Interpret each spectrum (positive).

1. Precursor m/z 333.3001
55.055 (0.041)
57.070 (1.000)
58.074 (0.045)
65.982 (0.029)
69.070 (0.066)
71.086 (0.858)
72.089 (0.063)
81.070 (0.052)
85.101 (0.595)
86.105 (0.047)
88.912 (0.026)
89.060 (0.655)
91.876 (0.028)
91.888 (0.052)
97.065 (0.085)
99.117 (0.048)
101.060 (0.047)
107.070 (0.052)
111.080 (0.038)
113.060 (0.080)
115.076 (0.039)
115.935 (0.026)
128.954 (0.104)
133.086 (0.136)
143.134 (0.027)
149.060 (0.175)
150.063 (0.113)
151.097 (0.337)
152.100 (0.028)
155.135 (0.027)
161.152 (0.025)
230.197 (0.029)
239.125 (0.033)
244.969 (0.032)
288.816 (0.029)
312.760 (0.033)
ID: [M+H]+ of C19H40O4; a weak lead is 2-[2-(2-tridecoxyethoxy)ethoxy]ethanol, CCCCCCCCCCCCCOCCOCCOCCO or something close to it. Elutes at 360 s.
Assigned peaks: 55.055 C4H7+; 57.070 C4H9+; 69.070 C5H9+; 71.086 C5H11+; 81.070 C6H9+; 85.101 C6H13+; 97.065 C6H9O+; 99.117 C7H15+; 101.060 C5H9O2+; 107.070 C4H11O3+; 113.060 C6H9O2+; 151.097 C6H15O4+
Ranked candidates for C19H40O4 [M+H]+: 2-[2-(2-tridecoxyethoxy)ethoxy]ethanol, CCCCCCCCCCCCCOCCOCCOCCO: 62%; 2-[2-[2-(11-methyldodecoxy)ethoxy]ethoxy]ethanol, CC(C)CCCCCCCCCCOCCOCCOCCO: 4%; other: 34%

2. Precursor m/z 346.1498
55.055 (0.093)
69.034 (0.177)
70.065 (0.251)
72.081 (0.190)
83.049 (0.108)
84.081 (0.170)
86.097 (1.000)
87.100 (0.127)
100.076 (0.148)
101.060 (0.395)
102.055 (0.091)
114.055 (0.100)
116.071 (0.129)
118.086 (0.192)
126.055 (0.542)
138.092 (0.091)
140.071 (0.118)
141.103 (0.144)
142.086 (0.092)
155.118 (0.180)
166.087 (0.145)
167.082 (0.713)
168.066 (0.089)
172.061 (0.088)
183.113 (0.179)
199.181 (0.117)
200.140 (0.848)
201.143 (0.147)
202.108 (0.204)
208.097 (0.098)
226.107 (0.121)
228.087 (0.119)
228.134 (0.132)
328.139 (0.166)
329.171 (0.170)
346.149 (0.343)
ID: Precursor loses H2O to 328.139, C6H12O6 to 166.087. Small ions: 172.061 C7H10NO4+, 168.066 C8H10NO3+, 167.082 C8H11N2O2+, 155.118 C8H15N2O+, 142.086 C7H12NO2+, 141.103 C7H13N2O+, 140.071 C7H10NO2+, 138.092 C8H12NO+, 126.055 C6H8NO2+, 118.086 C5H12NO2+, 116.071 C5H10NO2+, 114.055 C5H8NO2+, 102.055 C4H8NO2+, 101.060 C5H9O2+, 100.076 C5H10NO+, 86.097 C5H12N+, 84.081 C5H10N+, 83.049 C5H7O+, 72.081 C4H10N+, 70.065 C4H8N+, 69.034 C4H5O+, 55.055 C4H7+. Often a marker: 86.097 (leucine or isoleucine immonium), 84.081 (lysine or pipecolate immonium), 70.065 (proline immonium); isomers are possible. Elutes at 114 s.

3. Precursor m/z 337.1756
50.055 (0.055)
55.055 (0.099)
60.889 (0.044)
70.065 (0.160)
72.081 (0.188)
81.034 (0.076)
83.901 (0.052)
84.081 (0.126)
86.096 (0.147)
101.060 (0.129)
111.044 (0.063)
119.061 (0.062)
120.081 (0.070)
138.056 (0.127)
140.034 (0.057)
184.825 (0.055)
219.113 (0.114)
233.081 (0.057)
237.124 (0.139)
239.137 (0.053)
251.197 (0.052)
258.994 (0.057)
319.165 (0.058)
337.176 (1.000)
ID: Best ion formula, uncertain: C17H25N2O5+. Another ion of the same compound would help confirm this. Elutes at 109 s.
Assigned peaks: 55.055 C4H7+; 70.065 C4H8N+; 72.081 C4H10N+; 81.034 C5H5O+; 84.081 C5H10N+; 86.096 C5H12N+; 101.060 C5H9O2+; 111.044 C6H7O2+; 119.061 C7H7N2+; 120.081 C8H10N+; 138.056 C7H8NO2+; 140.034 C6H6NO3+; 219.113 C12H15N2O2+; 233.081 C13H13O4+; 237.124 C12H17N2O3+; 319.165 C17H23N2O4+ (loss of H2O); 337.176 C17H25N2O5+ precursor

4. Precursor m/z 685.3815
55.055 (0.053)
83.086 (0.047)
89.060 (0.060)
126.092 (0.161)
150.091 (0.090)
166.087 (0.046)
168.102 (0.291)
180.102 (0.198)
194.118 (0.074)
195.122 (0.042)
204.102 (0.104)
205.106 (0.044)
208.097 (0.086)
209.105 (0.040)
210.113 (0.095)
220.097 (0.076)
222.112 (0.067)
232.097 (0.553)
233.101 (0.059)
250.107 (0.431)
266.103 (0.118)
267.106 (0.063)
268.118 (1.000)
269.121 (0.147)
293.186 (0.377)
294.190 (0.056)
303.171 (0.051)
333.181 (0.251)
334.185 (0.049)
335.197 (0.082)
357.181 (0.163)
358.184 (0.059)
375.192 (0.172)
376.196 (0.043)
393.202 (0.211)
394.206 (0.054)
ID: Small ions: 150.091 C9H12NO+, 126.092 C7H12NO+, 89.060 C4H9O2+, 55.055 C4H7+. Formula candidates: C36H53N4O9+ (100% of fragment height). Elutes at 227 s.

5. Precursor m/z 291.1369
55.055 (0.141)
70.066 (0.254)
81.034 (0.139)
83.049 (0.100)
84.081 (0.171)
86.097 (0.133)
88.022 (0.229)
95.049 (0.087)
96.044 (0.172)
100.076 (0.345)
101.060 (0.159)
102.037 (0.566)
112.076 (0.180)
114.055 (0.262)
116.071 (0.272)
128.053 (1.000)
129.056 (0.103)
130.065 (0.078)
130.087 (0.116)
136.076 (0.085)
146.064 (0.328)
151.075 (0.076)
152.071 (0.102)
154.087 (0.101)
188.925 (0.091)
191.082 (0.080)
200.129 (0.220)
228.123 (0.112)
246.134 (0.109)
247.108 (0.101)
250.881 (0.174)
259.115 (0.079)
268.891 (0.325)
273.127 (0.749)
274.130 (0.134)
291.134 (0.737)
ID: Precursor loses H2O to 273.127. Formula candidates: C12H23N2O4S+ (87% of fragment height). If right, neutral C12H22N2O4S, [M+H]+. Assuming C12H23N2O4S+: peaks explained: 273.127 C12H21N2O3S+, 228.123 C11H18NO4+, 200.129 C10H18NO3+, 191.082 C10H11N2O2+, 154.087 C8H12NO2+, 152.071 C8H10NO2+, 151.075 C9H11O2+, 146.064 C6H12NOS+, 136.076 C8H10NO+, 130.087 C6H12NO2+, 130.065 C9H8N+, 128.053 C6H10NS+, 116.071 C5H10NO2+, 114.055 C5H8NO2+, 112.076 C6H10NO+, 102.037 C4H8NS+, 101.060 C5H9O2+, 100.076 C5H10NO+, 96.044 C5H6NO+, 95.049 C6H7O+, 88.022 C3H6NS+, 86.097 C5H12N+, 84.081 C5H10N+, 83.049 C5H7O+, 81.034 C5H5O+, 70.066 C4H8N+, 55.055 C4H7+. Elutes at 81 s.

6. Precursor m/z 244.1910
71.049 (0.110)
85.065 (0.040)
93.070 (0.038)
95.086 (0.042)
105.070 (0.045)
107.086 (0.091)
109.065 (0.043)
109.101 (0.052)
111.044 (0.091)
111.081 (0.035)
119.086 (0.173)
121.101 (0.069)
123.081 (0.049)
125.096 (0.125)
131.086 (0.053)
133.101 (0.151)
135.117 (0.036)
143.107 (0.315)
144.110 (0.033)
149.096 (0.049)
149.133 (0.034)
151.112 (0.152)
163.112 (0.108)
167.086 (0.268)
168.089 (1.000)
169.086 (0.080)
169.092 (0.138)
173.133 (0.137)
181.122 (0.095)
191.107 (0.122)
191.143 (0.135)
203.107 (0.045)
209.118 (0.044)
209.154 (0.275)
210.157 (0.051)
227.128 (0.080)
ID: C13H26NO3+; most likely C13H22O3 as [M+NH4]+. No structure assigned. Elutes at 198 s.
Assigned peaks: 71.049 C4H7O+; 85.065 C5H9O+; 95.086 C7H11+; 105.070 C8H9+; 107.086 C8H11+; 109.065 C7H9O+; 109.101 C8H13+; 111.044 C6H7O2+; 119.086 C9H11+; 121.101 C9H13+; 123.081 C8H11O+; 125.096 C8H13O+; 131.086 C10H11+; 133.101 C10H13+; 143.107 C8H15O2+; 149.096 C10H13O+ (loss of C3H13NO2); 151.112 C10H15O+ (loss of C3H11NO2); 163.112 C11H15O+ (loss of C2H11NO2); 173.133 C13H17+ (loss of H9NO3); 181.122 C11H17O2+ (loss of C2H9NO); 191.143 C13H19O+ (loss of 2 H2O + NH3); 209.154 C13H21O2+ (loss of H2O + NH3)
